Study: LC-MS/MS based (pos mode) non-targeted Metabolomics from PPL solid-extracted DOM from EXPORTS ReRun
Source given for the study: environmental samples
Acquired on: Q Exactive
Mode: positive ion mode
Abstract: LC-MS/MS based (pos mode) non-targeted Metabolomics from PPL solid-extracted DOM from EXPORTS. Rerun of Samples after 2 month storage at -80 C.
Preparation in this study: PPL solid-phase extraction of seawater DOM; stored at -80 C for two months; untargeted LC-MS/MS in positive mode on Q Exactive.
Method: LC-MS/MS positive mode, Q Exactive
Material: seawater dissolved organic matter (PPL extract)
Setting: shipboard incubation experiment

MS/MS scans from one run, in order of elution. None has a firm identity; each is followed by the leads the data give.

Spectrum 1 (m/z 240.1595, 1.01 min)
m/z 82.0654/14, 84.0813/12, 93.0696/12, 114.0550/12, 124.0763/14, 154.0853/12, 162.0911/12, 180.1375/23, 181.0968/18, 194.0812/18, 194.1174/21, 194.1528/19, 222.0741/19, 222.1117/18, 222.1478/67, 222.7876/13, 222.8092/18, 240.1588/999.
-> Composition C13H22NO3+; not identified further.

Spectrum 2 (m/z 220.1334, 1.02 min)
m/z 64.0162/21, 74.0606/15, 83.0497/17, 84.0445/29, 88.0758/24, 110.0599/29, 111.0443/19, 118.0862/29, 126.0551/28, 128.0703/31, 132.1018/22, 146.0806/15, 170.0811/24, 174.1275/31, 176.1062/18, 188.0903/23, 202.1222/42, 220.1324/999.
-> Ion C13H18NO2+, likely [M+H]+ of C13H17NO2; structure open.
Fragment ions: 74.0606 C3H8NO+; 83.0497 C5H7O+; 84.0445 C4H6NO+; 88.0758 C4H10NO+; 110.0599 C6H8NO+; 111.0443 C6H7O2+; 118.0862 C5H12NO2+; 126.0551 C6H8NO2+; 128.0703 C6H10NO2+; 132.1018 C6H14NO2+; 174.1275 C12H16N+; 220.1324 C13H18NO2+ precursor

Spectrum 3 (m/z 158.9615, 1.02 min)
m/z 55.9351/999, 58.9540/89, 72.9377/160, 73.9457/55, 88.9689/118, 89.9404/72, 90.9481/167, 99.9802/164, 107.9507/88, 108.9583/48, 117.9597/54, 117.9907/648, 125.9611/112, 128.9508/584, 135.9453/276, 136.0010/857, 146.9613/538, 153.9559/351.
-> Reads as inorganic or metal-containing ion.

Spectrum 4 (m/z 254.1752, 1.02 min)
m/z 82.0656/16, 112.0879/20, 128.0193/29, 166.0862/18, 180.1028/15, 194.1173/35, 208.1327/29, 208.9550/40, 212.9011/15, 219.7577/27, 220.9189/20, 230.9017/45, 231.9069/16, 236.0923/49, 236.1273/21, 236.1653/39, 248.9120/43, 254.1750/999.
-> Ion formula probably C14H24NO3+. This scan alone may not settle the call.

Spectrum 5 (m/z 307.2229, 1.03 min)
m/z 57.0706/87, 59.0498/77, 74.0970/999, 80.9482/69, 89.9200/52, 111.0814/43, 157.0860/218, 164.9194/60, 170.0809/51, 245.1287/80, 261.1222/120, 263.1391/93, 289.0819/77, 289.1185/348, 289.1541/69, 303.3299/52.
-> Fragments with one fitting formula: 157.0860 C8H13O3+, 74.0970 C4H12N+, 59.0498 C3H7O+.

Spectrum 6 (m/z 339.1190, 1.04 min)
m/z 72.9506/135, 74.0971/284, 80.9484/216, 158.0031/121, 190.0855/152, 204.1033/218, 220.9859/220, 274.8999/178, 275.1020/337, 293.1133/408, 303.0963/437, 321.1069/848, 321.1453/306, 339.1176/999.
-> Ion formula probably C15H19N2O7+. This scan alone may not settle the call.

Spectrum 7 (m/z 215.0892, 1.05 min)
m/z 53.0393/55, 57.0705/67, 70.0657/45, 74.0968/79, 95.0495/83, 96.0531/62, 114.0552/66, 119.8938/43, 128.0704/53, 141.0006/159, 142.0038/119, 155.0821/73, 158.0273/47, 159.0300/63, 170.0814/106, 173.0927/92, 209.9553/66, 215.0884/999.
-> Fragments with one fitting formula: 173.0927 C7H13N2O3+, 170.0814 C8H12NO3+, 155.0821 C7H11N2O2+, 70.0657 C4H8N+, 57.0705 C4H9+.

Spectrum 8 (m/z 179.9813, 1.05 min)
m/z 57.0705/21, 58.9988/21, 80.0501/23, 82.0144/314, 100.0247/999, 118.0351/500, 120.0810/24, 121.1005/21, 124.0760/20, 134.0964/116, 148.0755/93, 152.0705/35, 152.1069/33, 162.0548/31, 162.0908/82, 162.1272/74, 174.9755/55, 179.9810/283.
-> Losses from the precursor: SO3 to 100.0247.

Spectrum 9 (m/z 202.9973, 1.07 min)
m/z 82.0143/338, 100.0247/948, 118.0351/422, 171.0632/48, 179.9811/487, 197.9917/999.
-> Reads as magnesium adduct ion (MgC4H7N2O4S+).

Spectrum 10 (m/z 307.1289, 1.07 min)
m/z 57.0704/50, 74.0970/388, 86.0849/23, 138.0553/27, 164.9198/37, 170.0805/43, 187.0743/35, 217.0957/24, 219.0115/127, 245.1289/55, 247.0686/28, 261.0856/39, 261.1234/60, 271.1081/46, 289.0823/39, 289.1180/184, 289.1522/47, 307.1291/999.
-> Ion formula probably C15H19N2O5+. This scan alone may not settle the call.
Fragment ions: 57.0704 C4H9+; 74.0970 C4H12N+; 138.0553 C7H8NO2+; 245.1289 C14H17N2O2+; 261.1234 C14H17N2O3+; 271.1081 C15H15N2O3+; 307.1291 C15H19N2O5+ precursor

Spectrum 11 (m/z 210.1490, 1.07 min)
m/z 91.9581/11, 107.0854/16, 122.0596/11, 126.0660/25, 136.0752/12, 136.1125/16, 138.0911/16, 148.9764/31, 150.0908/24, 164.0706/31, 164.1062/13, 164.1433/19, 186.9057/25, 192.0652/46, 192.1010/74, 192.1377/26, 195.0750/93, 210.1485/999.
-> Ion formula probably C12H20NO2+.

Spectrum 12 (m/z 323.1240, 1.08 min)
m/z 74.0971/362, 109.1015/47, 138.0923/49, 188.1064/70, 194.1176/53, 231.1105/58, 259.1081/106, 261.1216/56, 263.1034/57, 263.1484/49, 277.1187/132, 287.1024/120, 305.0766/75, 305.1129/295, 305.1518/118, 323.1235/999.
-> Composition C15H19N2O6+; not identified further.

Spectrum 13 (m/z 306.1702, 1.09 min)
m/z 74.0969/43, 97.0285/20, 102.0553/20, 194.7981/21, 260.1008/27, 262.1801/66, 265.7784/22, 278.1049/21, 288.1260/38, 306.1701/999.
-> Ion formula probably C17H24NO4+.
Structure candidates for C17H23NO4 [M+H]+, most likely first: benzyl 4-(2-ethoxy-2-oxoethyl)piperidine-1-carboxylate, CCOC(=O)CC1CCN(C(=O)OCc2ccccc2)CC1, p=0.10; 3-cyclohexyl-2-(phenylmethoxycarbonylamino)propanoic acid, O=C(NC(CC1CCCCC1)C(=O)O)OCc1ccccc1, p=0.03; none of these, p=0.87
Fragment ions: 74.0969 C4H12N+; 97.0285 C5H5O2+; 102.0553 C4H8NO2+; 262.1801 C16H24NO2+; 306.1701 C17H24NO4+ precursor

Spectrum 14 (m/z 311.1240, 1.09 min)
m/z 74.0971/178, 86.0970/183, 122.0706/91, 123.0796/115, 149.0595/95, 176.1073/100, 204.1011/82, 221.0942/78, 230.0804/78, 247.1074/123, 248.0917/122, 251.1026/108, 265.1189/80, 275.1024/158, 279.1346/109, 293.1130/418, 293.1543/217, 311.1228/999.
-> Ion formula probably C14H19N2O6+.
Fragment ions: 74.0971 C4H12N+; 86.0970 C5H12N+; 149.0595 C9H9O2+; 176.1073 C11H14NO+; 247.1074 C13H15N2O3+; 248.0917 C13H14NO4+; 251.1026 C12H15N2O4+; 265.1189 C13H17N2O4+; 293.1130 C14H17N2O5+; 311.1228 C14H19N2O6+ precursor

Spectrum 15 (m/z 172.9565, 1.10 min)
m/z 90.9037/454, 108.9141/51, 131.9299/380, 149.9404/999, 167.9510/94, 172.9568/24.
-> Reads as inorganic or metal-containing ion.

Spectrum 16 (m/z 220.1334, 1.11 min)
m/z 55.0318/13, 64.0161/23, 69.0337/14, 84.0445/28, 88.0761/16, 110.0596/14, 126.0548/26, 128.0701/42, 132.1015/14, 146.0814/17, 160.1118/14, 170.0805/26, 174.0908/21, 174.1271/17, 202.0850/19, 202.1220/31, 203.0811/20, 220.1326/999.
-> Composition C13H18NO2+; not identified further. This scan alone may not settle the call.

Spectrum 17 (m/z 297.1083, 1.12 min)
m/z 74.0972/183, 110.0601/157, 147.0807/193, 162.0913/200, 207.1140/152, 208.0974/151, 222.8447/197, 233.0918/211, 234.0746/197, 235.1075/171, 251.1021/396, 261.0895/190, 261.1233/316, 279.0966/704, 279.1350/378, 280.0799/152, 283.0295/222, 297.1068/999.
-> Composition C13H17N2O6+; not identified further. This scan alone may not settle the call.

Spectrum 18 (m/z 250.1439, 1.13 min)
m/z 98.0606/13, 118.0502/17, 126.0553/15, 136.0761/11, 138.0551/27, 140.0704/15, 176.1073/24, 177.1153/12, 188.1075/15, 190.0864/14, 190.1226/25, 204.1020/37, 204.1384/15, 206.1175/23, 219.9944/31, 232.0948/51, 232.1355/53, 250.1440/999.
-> Composition C14H20NO3+; not identified further.
Fragment ions: 98.0606 C5H8NO+; 118.0502 C4H8NO3+; 126.0553 C6H8NO2+; 136.0761 C8H10NO+; 138.0551 C7H8NO2+; 140.0704 C7H10NO2+; 176.1073 C11H14NO+; 177.1153 C11H15NO+•; 188.1075 C12H14NO+; 190.0864 C11H12NO2+; 190.1226 C12H16NO+; 204.1020 C12H14NO2+; 204.1384 C13H18NO+; 206.1175 C12H16NO2+; 250.1440 C14H20NO3+ precursor

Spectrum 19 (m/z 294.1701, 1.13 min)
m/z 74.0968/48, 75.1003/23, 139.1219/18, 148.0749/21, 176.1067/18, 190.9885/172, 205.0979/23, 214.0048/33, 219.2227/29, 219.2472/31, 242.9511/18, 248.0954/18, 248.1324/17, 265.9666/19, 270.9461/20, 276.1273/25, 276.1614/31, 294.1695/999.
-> Ion formula probably C16H24NO4+.

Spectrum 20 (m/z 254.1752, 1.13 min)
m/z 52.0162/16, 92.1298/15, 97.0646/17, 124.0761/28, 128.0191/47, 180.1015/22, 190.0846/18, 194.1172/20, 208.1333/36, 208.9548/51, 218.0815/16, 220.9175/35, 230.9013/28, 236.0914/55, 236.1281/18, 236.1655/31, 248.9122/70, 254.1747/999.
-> Ion formula probably C14H24NO3+. This scan alone may not settle the call.

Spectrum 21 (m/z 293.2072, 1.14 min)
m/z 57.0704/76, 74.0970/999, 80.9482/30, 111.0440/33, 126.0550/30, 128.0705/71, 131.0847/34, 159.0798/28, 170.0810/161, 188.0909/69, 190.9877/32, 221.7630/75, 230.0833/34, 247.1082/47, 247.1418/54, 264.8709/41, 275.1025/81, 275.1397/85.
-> Ion formula probably C13H29N2O5+. This ion alone may not settle the call.
Fragment ions: 57.0704 C4H9+; 74.0970 C4H12N+; 128.0705 C6H10NO2+

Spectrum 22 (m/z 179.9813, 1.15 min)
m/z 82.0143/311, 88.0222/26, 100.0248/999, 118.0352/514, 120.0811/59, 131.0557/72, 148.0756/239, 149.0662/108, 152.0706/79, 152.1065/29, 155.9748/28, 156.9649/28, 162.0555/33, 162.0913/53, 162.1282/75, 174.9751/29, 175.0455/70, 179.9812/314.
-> Losses from the precursor: SO3 to 100.0248.

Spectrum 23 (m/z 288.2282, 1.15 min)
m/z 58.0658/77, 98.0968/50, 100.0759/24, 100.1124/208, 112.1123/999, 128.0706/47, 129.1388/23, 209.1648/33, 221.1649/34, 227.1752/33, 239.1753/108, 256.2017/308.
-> Ion formula probably C14H30N3O3+.
Fragment ions: 58.0658 C3H8N+; 98.0968 C6H12N+; 100.1124 C6H14N+; 112.1123 C7H14N+; 128.0706 C6H10NO2+; 239.1753 C13H23N2O2+; 256.2017 C13H26N3O2+

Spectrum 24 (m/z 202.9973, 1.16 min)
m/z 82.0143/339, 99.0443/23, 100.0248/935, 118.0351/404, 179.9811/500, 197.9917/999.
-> Reads as magnesium adduct ion (MgC4H7N2O4S+).

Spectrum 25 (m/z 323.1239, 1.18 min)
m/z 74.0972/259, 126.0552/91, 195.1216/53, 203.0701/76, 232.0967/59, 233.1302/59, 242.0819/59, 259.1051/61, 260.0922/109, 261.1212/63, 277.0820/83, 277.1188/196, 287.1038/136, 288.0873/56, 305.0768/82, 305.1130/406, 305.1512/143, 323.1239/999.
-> Ion formula probably C15H19N2O6+.
Fragment ions: 74.0972 C4H12N+; 126.0552 C6H8NO2+; 203.0701 C12H11O3+; 232.0967 C13H14NO3+; 242.0819 C14H12NO3+; 259.1051 C11H17NO6+•; 260.0922 C14H14NO4+; 277.0820 C13H13N2O5+; 277.1188 C14H17N2O4+; 287.1038 C15H15N2O4+; 288.0873 C15H14NO5+; 305.1130 C15H17N2O5+; 323.1239 C15H19N2O6+ precursor
